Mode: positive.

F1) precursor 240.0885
55.0537/11.9 (C4H7+)
83.0485/5.9 (C5H7O+)
101.0595/30.1 (C5H9O2+)
122.0241/58.6 (C6H4NO2+)
140.0340/100.0 (C6H6NO3+)
240.0866/39.0 (C11H14NO5+ precursor)
Which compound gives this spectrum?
C11H14NO5+; most likely C11H13NO5 as [M+H]+. No structure assigned. tR 15.5 min.

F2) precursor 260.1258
42.0333/7.3 (C2H4N+)
43.0175/5.8 (C2H3O+)
43.0278/5.4
43.0535/9.3 (C3H7+)
44.0493/100.0 (C2H6N+)
53.0385/10.6 (C4H5+)
55.0176/18.9 (C3H3O+)
55.0535/21.9 (C4H7+)
56.0490/8.1 (C3H6N+)
58.0653/21.1 (C3H8N+)
59.0723/5.4
68.0486/16.8 (C4H6N+)
70.0642/7.7 (C4H8N+)
71.0485/14.6 (C4H7O+)
72.0442/5.5 (C3H6NO+)
74.0587/5.5
82.0648/19.0 (C5H8N+)
83.0489/12.1 (C5H7O+)
84.0443/8.1 (C4H6NO+)
86.0606/7.5 (C4H8NO+)
87.0549/20.2 (C3H7N2O+)
90.0551/23.1 (C3H8NO2+)
98.0230/6.0 (C4H4NO2+)
110.0591/6.8 (C6H8NO+)
111.0547/6.7 (C5H7N2O+)
113.0713/15.4 (C5H9N2O+)
114.0646/5.8
132.0759/6.9 (C4H10N3O2+)
What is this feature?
Composition C10H18N3O5+; not identified further. This scan alone may not settle the call. tR 15.2 min.

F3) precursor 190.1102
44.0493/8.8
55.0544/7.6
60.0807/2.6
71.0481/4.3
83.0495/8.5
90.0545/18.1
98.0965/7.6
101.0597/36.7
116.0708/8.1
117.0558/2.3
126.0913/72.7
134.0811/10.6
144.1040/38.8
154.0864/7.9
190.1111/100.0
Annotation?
Losses from the precursor: CH2O2 to 144.1040. Fragments with one fitting formula: 98.0965 C6H12N+, 55.0544 C4H7+, 44.0493 C2H6N+. Formula: undetermined. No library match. tR 14.9 min.

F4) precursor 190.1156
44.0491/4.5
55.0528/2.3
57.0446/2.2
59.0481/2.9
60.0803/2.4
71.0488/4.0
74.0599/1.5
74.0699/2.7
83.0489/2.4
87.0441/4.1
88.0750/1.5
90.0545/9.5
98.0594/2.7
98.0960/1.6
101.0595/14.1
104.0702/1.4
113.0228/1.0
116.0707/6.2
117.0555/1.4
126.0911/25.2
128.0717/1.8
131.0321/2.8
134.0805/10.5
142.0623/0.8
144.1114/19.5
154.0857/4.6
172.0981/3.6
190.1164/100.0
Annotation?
Fragments with one fitting formula: 60.0803 C3H10N+. Formula: undetermined. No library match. tR 15.1 min.

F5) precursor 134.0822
42.0329/3.9
44.0495/18.5 (C2H6N+)
45.0330/3.3
45.0569/3.1
46.0644/3.1
55.0411/5.3
57.0576/7.9
58.0645/22.9 (C3H8N+)
70.0645/6.4 (C4H8N+)
71.0724/7.5
72.0802/12.7 (C4H10N+)
74.0600/22.8 (C3H8NO+)
88.0753/100.0 (C4H10NO+)
98.0596/21.9 (C5H8NO+)
116.0706/4.3 (C5H10NO2+)
Which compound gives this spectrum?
[M+H]+ of C5H11NO3; best candidate, uncertain: CN(C)C(CO)C(=O)O. Likely class: Carboxylic acids and derivatives. tR 14.1 min.
Possible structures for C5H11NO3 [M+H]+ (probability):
  CN(C)C(CO)C(=O)O 0.62
  none of these 0.38

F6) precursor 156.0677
45.0333/3.6 (C2H5O+)
110.0711/11.3
112.0392/26.9 (C5H6NO2+)
114.0647/1.0
138.0553/3.5 (C7H8NO2+)
156.0657/100.0 (C7H10NO3+ precursor)
What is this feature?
C7H10NO3+; most likely C7H9NO3 as [M+H]+. No structure assigned. tR 14.4 min.

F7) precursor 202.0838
42.0335/65.7 (C2H4N+)
43.0284/21.0
43.0410/14.3
44.0128/4.6 (CH2NO+)
44.0494/85.3 (C2H6N+)
45.0444/38.9
54.0213/12.5
54.0342/3.6
55.0293/9.6 (C2H3N2+)
55.0542/8.6 (C4H7+)
56.0484/8.4 (C3H6N+)
57.0204/8.6
58.0270/4.5
69.0455/5.5 (C3H5N2+)
71.0361/3.5
72.0440/25.9 (C3H6NO+)
73.0291/4.6 (C3H5O2+)
73.0379/6.1
73.0525/4.6
85.0629/3.6
91.0543/3.6
96.0815/3.4
98.0348/30.0 (C3H4N3O+)
99.0422/42.2
102.0907/6.4 (C5H12NO+)
110.0934/4.6
113.0567/5.0
114.0657/100.0 (C4H8N3O+)
What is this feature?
Best ion formula, uncertain: C7H12N3O4+. tR 14.8 min.

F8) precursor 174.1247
43.0172/16.3 (C2H3O+)
45.0327/9.3 (C2H5O+)
46.0647/94.6 (C2H8N+)
56.0495/3.4
57.0444/20.5 (C2H5N2+)
68.0480/4.3
69.0336/4.6 (C4H5O+)
71.0603/66.4 (C3H7N2+)
86.0597/22.8 (C4H8NO+)
87.0436/100.0 (C4H7O2+)
88.0859/3.3
98.0593/4.1 (C5H8NO+)
104.0699/6.2 (C4H10NO2+)
110.0952/6.0
114.0565/5.0
125.0707/5.9 (C6H9N2O+)
128.1060/8.1
174.1230/22.3 (C7H16N3O2+ precursor)
Annotation?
[M+H]+ of C7H15N3O2; best candidate, uncertain: 4-[[amino(dimethylamino)methylidene]amino]butanoic acid, CN(C)C(N)=NCCCC(=O)O. Likely class: Carboxylic acids and derivatives. This scan alone may not settle the call. tR 12.5 min.
Possible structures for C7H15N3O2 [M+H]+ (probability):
  4-[[amino(dimethylamino)methylidene]amino]butanoic acid, CN(C)C(N)=NCCCC(=O)O 0.65
  none of these 0.35

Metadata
Species: Mus musculus
Instrument: Agilent 6545 series quadrupole
Material: feces
Time: day 5
Strain: C57BL/6
Mouse group: B
Study: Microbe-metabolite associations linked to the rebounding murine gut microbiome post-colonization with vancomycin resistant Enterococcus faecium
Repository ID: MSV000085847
